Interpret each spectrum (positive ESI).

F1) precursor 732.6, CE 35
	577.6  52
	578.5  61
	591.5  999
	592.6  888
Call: Best ion formula, uncertain: C40H79NO8P+. Retention 94.6 min.

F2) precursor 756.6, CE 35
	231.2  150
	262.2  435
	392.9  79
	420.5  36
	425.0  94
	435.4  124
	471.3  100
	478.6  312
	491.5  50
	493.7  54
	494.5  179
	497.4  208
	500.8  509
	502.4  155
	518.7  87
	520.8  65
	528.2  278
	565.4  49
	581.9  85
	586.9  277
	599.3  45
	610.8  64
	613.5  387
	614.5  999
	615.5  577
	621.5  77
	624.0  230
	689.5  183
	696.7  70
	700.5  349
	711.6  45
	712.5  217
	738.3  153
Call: Best ion formula, uncertain: C42H79NO8P+. Retention 94.6 min.

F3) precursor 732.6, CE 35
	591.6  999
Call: Best ion formula, uncertain: C40H79NO8P+. This scan alone may not settle the call. Retention 94.7 min.

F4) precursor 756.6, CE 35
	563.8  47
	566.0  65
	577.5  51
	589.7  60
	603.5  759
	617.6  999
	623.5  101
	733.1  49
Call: Best ion formula, uncertain: C42H79NO8P+. This scan alone may not settle the call. Retention 94.4 min.

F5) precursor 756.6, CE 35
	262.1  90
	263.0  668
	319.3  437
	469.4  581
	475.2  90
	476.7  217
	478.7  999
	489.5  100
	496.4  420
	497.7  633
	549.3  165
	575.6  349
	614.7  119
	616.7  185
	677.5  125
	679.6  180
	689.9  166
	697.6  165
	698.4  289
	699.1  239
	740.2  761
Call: Best ion formula, uncertain: C42H79NO8P+. This scan alone may not settle the call. Retention 94.5 min.

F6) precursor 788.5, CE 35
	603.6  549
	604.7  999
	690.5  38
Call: Best ion formula, uncertain: C42H79NO10P+. This scan alone may not settle the call. Retention 94.7 min.

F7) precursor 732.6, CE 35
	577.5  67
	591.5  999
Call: Best ion formula, uncertain: C40H79NO8P+. This scan alone may not settle the call. Retention 94.6 min.

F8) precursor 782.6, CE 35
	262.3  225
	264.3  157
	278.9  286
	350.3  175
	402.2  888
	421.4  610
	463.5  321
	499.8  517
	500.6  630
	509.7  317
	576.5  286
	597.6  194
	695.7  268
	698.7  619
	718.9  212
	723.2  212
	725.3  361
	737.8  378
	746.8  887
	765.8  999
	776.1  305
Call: Best ion formula, uncertain: C44H81NO8P+. Retention 94.7 min.

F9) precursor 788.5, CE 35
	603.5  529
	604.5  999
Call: Likely formula C42H78NO10P ([M+H]+, ion C42H79NO10P+). Retention 94.6 min.

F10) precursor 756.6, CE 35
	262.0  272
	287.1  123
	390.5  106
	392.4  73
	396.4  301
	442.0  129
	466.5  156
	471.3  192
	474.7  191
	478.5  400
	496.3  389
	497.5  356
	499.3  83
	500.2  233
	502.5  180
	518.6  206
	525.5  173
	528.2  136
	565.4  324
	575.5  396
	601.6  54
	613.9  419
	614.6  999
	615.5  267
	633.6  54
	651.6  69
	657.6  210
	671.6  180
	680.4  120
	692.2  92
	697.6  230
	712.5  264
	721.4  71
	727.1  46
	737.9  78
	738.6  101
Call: Best ion formula, uncertain: C42H79NO8P+. Retention 94.5 min.

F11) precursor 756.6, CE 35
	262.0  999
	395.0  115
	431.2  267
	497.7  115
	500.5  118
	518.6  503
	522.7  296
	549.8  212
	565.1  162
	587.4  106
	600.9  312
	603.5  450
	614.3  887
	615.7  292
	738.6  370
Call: Best ion formula, uncertain: C42H79NO8P+. This scan alone may not settle the call. Retention 94.5 min.

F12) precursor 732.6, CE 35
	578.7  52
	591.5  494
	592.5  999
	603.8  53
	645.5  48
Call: Likely formula C40H78NO8P ([M+H]+, ion C40H79NO8P+). This scan alone may not settle the call. Retention 94.5 min.

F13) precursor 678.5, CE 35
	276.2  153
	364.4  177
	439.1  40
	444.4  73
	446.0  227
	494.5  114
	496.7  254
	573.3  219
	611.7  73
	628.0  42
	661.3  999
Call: Best ion formula, uncertain: C36H73NO8P+. Retention 94.7 min.

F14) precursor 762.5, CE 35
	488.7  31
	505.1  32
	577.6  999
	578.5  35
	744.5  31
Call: Best ion formula, uncertain: C40H77NO10P+. This scan alone may not settle the call. Retention 94.7 min.

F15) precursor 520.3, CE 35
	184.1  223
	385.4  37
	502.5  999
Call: Best ion formula, uncertain: C26H51NO7P+. Retention 94.6 min.

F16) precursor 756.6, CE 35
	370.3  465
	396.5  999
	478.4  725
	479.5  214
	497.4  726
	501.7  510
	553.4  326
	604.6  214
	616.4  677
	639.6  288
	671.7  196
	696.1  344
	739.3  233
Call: Best ion formula, uncertain: C42H79NO8P+. This scan alone may not settle the call. Retention 94.5 min.

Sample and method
Listed for the study as a whole: food metagenome, blank sample
Acquired on: LTQ-FT (Thermo Fisher Scientific)
Sample: food: Bread; organism: food metagenome
Dataset: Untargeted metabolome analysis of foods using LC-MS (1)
